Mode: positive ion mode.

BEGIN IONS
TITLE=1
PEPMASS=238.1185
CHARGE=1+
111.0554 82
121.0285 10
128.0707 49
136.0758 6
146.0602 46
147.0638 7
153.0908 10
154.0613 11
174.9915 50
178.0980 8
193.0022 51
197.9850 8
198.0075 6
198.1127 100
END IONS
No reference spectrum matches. No formula scored well. Fragments with one fitting formula: 154.0613 C6H8N3O2+, 136.0758 C8H10NO+, 128.0707 C6H10NO2+, 111.0554 C5H7N2O+. It comes off at 23 s.

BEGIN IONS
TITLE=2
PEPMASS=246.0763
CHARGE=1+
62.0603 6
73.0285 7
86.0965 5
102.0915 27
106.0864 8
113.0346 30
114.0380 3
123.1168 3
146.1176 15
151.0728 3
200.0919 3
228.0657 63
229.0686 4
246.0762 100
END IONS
Best ion formula, uncertain: C13H12NO4+. It comes off at 25 s.

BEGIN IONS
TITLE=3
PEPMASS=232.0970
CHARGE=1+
71.0493 7 C4H7O+
74.0601 21 C3H8NO+
85.0285 45 C4H5O2+
86.0601 10 C4H8NO+
86.0965 9
132.1020 8
171.0920 11
173.0812 11
185.0923 22
186.0917 17 C12H12NO+
189.0546 17 C11H9O3+
213.0875 8
214.0869 7 C13H12NO2+
232.0970 100 precursor
END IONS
Best ion formula, uncertain: C13H14NO3+. It comes off at 32 s.

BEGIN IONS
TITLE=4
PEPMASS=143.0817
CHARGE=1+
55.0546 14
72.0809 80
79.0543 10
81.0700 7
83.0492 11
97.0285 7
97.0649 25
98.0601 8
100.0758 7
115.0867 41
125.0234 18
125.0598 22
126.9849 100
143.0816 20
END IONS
Likely formula C6H10N2O2 ([M+H]+, ion C6H11N2O2+). It comes off at 41 s.

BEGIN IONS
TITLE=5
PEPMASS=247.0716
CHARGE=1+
113.0346 13 C4H5N2O2+
179.0341 4 C9H7O4+
205.0614 9 C10H9N2O3+
212.0710 5
225.0072 6
229.0609 100 C12H9N2O3+
230.0632 6
230.0815 17
247.0706 28 precursor
END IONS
Likely formula C12H10N2O4 ([M+H]+, ion C12H11N2O4+). It comes off at 46 s.
Possible structures for C12H10N2O4 [M+H]+ (probability): O=C(O)c1cc(-c2ccc3c(c2)OCCO3)n[nH]1, p=0.09; O=c1c([N+](=O)[O-])c(O)c2cccc3c2n1CCC3, p=0.04; none of these, p=0.87

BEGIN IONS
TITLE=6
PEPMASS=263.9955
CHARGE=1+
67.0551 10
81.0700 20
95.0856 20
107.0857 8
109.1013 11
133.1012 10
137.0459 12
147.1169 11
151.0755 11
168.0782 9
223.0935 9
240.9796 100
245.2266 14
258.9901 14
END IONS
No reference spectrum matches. No formula scored well. It comes off at 50 s.

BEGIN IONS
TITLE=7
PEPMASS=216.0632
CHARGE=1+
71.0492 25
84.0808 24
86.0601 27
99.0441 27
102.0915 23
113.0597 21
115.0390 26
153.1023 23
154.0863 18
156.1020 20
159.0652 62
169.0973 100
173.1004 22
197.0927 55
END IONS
Best ion formula, uncertain: C10H11NNaO3+. Another ion of the same compound would help confirm this. Much of the strong signal is not assigned to this ion. It comes off at 74 s.

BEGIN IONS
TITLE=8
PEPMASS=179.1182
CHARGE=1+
56.9651 4
57.0702 3 C4H9+
58.0654 3 C3H8N+
91.0542 7 C7H7+
105.0699 4 C8H9+
119.0492 7 C8H7O+
120.0445 9 C7H6NO+
121.0648 24 C8H9O+
133.0649 11 C9H9O+
138.0550 3
138.0913 3 C8H12NO+
161.0595 6
162.0542 3
179.1178 100 precursor
END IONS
Best ion formula, uncertain: C10H15N2O+. Another ion of the same compound would help confirm this. It comes off at 87 s.

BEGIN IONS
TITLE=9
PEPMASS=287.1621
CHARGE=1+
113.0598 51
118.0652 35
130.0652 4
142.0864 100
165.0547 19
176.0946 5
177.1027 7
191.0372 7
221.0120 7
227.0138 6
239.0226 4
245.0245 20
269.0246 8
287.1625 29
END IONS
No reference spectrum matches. No formula scored well. Fragments with one fitting formula: 142.0864 C7H12NO2+, 113.0598 C6H9O2+. It comes off at 95 s.

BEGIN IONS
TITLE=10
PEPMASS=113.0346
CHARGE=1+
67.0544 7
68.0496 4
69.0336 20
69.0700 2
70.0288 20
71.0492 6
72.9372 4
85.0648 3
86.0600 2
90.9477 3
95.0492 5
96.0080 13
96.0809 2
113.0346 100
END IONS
Likely formula C4H4N2O2 ([M+H]+, ion C4H5N2O2+). It comes off at 118 s.

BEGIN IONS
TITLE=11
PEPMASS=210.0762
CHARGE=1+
57.0702 100 C4H9+
70.0652 8 C4H8N+
85.0648 15 C5H9O+
87.0441 6 C4H7O2+
128.0343 13 C5H6NO3+
140.0344 6 C6H6NO3+
151.0739 5
152.0165 7
152.0704 9 C8H10NO2+
156.0655 7 C7H10NO3+
165.0908 12
166.0858 21 C9H12NO2+
170.0812 37
194.0811 17
END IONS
Best ion formula, uncertain: C10H12NO4+. It comes off at 123 s.

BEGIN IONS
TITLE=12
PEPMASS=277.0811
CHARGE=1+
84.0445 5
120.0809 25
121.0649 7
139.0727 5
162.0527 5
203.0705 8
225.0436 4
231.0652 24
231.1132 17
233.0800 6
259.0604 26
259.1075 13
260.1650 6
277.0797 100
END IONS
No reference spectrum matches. No formula scored well. Fragments with one fitting formula: 121.0649 C8H9O+, 120.0809 C8H10N+, 84.0445 C4H6NO+. It comes off at 124 s.

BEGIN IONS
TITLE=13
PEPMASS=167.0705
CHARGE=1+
79.0543 28 C6H7+
84.9597 100
93.0699 50 C7H9+
102.9703 27
107.0856 49
121.0648 55 C8H9O+
121.1012 46
125.0598 26 C7H9O2+
139.0751 43 C8H11O2+
149.0596 31 C9H9O2+
149.0960 31
149.1074 24
150.0549 59
167.0699 50 precursor
END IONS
Ion formula C9H11O3+; adduct and structure open. It comes off at 126 s.

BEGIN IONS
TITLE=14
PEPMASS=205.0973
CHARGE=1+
81.0700 3 C6H9+
109.0649 6 C7H9O+
127.0755 2 C7H11O2+
137.0598 39 C8H9O2+
144.0445 4 C9H6NO+
155.0703 2
169.0862 3
173.0809 3
177.1025 23 C10H13N2O+
186.0551 26
187.0594 8
187.0965 3
188.0339 7
205.0976 100 precursor
END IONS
Best ion formula, uncertain: C11H13N2O2+. It comes off at 132 s.

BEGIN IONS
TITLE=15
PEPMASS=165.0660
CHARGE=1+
91.0543 6 C7H7+
95.0492 8 C6H7O+
105.0699 5
118.0322 14
119.0856 20
121.0649 9
121.0760 7 C7H9N2+
123.0441 17 C7H7O2+
123.0552 9 C6H7N2O+
137.0962 6
147.0441 7
147.0551 42 C8H7N2O+
147.0804 16
165.0660 100 precursor
END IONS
Likely formula C8H8N2O2 ([M+H]+, ion C8H9N2O2+). It comes off at 136 s.

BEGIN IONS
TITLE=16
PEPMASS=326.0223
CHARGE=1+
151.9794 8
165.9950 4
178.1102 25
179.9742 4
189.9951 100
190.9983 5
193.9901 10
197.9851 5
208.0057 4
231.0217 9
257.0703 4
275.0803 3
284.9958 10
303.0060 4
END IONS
Reads as iron adduct ion (FeC14H15O4Na+). It comes off at 143 s.

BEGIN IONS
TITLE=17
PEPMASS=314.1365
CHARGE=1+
60.0447 3
102.0914 6 C5H12NO+
127.0728 35 C5H12NaO2+
139.0728 100 C6H12NaO2+
160.0758 9 C10H10NO+
168.1020 95 C9H14NO2+
169.1056 13
188.0708 34 C11H10NO2+
191.1068 4
314.1367 5 precursor
END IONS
Best ion formula, uncertain: C16H21NNaO4+. It comes off at 177 s.

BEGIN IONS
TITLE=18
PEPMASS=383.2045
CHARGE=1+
123.0418 1 C5H8NaO2+
169.0813 2
195.0993 1 C9H16NaO3+
198.1128 3
217.0750 2
219.0993 6 C11H16NaO3+
253.0678 1 C10H14NaO6+
329.2108 3
347.1821 2
347.2217 3
364.1765 2
365.1936 20 C18H30NaO6+
366.1972 2
383.2046 100 precursor
END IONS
Best ion formula, uncertain: C18H32NaO7+. It comes off at 179 s.

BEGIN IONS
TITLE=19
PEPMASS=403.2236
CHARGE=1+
81.0447 4 C4H5N2+
85.0648 2 C5H9O+
97.0397 23 C4H5N2O+
109.0648 5 C7H9O+
137.0597 12 C8H9O2+
161.0958 3 C11H13O+
231.1495 9 C14H19N2O+
257.1284 2 C15H17N2O2+
263.1622 4
307.1903 8 C18H27O4+
367.2007 6 C22H27N2O3+
385.2115 34 C22H29N2O4+
386.2140 6
403.2218 100 precursor
END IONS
Best ion formula, uncertain: C22H31N2O5+. It comes off at 182 s.

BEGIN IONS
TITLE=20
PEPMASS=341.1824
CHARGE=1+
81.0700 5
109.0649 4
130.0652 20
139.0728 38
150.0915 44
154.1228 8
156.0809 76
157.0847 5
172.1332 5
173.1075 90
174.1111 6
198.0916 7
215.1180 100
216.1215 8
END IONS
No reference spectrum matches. Candidate ion formulas, none certain: C15H25N4O5+, score 0.15. Fragments with one fitting formula: 173.1075 C11H13N2+, 156.0809 C11H10N+, 154.1228 C9H16NO+, 150.0915 C9H12NO+, 130.0652 C9H8N+, 81.0700 C6H9+. It comes off at 185 s.

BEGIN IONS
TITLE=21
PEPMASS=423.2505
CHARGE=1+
81.0448 3 C4H5N2+
81.0700 3 C6H9+
93.0701 2 C7H9+
97.0397 32 C4H5N2O+
109.0649 5 C7H9O+
121.1013 3
137.0599 12 C8H9O2+
215.1547 6 C14H19N2+
233.1651 18 C14H21N2O+
235.1329 10
236.1367 3
249.1237 6
405.2330 6
423.2494 100 precursor
END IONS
Best ion formula, uncertain: C23H31N6O2+. It comes off at 186 s.
Possible structures for C23H30N6O2 [M+H]+ (probability): CCC(c1nnnn1Cc1ccc(OC)cc1)N1CCN(c2ccc(OC)cc2)CC1, p=0.20; CCCn1c(CC)nc2nc(C34CCC(COc5ncccn5)(CC3)CC4)[nH]c2c1=O, p=0.15; CN=C(NCCc1nnc2ccccn12)NCc1ccc(OC)cc1OC1CCCC1, p=0.03; none of these, p=0.62

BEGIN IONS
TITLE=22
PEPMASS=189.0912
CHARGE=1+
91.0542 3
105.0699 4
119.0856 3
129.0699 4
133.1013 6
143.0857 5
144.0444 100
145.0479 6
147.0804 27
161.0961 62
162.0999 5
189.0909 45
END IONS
Likely formula C12H12O2 ([M+H]+, ion C12H13O2+). It comes off at 189 s.

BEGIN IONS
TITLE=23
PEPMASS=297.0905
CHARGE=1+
81.0700 10 C6H9+
130.0463 9
132.0808 21 C9H10N+
139.0517 30
150.0913 8 C9H12NO+
175.0867 24 C10H11N2O+
204.0904 8 C11H12N2O2+•
213.0961 35
233.0738 23 C12H13N2OS+
251.0849 21 C12H15N2O2S+
265.1548 20
279.0789 15
280.0716 8
297.0905 100 precursor
END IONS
Best ion formula, uncertain: C13H17N2O4S+. The call may need more than this one scan. It comes off at 197 s.
Possible structures for C13H16N2O4S [M+H]+ (probability): O=C(Cc1ccccc1)NCC(=O)NC(CS)C(=O)O (in silico), p=0.10; none of these, p=0.90

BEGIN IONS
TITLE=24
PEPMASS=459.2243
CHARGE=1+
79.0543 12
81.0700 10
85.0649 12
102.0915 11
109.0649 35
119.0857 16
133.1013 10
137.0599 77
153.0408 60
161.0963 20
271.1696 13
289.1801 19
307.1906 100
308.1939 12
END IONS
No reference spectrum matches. Candidate ion formulas, none certain: C23H31N4O6+, score 0.50. Fragments with one fitting formula: 137.0599 C8H9O2+, 119.0857 C9H11+, 109.0649 C7H9O+, 102.0915 C5H12NO+, 85.0649 C5H9O+, 81.0700 C6H9+, 79.0543 C6H7+. It comes off at 203 s.

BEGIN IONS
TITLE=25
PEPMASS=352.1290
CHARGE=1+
97.0398 4
125.0599 4
139.0729 4
144.0809 3
151.0391 40 C8H7O3+
153.0408 3
159.0918 5 C10H11N2+
161.0001 4
171.0918 100 C11H11N2+
172.0953 7
193.0497 3
215.0819 3
335.1434 5
END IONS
Best ion formula, uncertain: C19H18N3O4+. It comes off at 206 s.

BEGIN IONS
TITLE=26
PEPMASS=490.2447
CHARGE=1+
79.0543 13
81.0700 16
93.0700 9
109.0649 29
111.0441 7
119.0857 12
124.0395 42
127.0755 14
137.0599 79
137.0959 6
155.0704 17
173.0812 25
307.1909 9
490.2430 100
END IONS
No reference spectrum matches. Candidate ion formulas, none certain: C26H36NO8+, score 0.41. Fragments with one fitting formula: 173.0812 C8H13O4+, 155.0704 C8H11O3+, 137.0959 C9H13O+, 137.0599 C8H9O2+, 127.0755 C7H11O2+, 124.0395 C6H6NO2+, 119.0857 C9H11+, 111.0441 C6H7O2+, 109.0649 C7H9O+, 93.0700 C7H9+, 81.0700 C6H9+, 79.0543 C6H7+. It comes off at 212 s.

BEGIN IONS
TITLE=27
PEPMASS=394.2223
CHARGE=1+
81.0700 6 C6H9+
109.1013 8 C8H13+
203.0704 9 C12H11O3+
292.1907 5 C17H26NO3+
335.1163 10
348.2174 5 C20H30NO4+
353.1277 5
357.1309 12
358.1343 8
375.1407 10
375.1795 11
376.1414 8
376.2148 23
394.2230 100 precursor
END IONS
Likely formula C21H31NO6 ([M+H]+, ion C21H32NO6+). It comes off at 224 s.

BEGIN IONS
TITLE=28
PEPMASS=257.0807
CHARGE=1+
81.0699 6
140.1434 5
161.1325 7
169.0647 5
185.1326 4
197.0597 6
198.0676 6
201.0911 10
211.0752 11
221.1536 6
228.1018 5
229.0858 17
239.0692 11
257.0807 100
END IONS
Ion formula C15H13O4+; adduct and structure open. It comes off at 234 s.

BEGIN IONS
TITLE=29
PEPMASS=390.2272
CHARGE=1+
71.0857 3 C5H11+
85.0285 8 C4H5O2+
86.0601 9 C4H8NO+
95.0856 4 C7H11+
104.0706 49 C4H10NO2+
109.1012 10 C8H13+
145.1012 3 C11H13+
149.0234 16 C8H5O3+
161.1201 5
162.0911 4 C10H12NO+
204.1595 4 C10H22NO3+
330.2064 38 C20H28NO3+
331.2122 5
390.2282 100 precursor
END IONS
Best ion formula, uncertain: C22H32NO5+. It comes off at 234 s.

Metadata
Source: Alternaria
Instrument: Q Exactive
Extract: ethyl acetate
Time: 3 weeks
Material: fungal culture extract
Method: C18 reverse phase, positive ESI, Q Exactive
Dataset: Chemical and Genetic Fungal Diversity
